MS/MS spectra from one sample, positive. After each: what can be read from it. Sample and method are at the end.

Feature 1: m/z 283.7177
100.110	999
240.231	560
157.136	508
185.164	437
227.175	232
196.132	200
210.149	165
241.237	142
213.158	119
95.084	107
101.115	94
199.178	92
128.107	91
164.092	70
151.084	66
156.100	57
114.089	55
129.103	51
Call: No formula scored well. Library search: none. It comes off at 8.2 min.

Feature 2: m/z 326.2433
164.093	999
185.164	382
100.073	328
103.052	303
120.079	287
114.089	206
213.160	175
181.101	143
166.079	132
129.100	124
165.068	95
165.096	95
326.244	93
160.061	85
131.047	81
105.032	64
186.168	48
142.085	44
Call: Formula candidates: C17H32N3O3+ (81% of fragment height). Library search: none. It comes off at 7.9 min.

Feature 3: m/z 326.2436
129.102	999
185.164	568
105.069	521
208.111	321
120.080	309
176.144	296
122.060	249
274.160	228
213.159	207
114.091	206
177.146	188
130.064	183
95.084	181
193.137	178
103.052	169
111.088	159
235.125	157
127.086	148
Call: Low-mass fragments fit 120.080 C8H10N+. Possible markers: 120.080 (phenylalanine immonium). No formula scored well. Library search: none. It comes off at 8.3 min.

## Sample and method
Species: Xenorhabdus
Instrument: impact
Preparation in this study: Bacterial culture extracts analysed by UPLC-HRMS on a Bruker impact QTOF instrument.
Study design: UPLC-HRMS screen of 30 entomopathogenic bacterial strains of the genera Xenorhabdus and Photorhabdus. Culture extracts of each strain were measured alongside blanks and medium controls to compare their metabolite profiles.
Data set: Xenorhabdus Photorhabdus GoetheUni
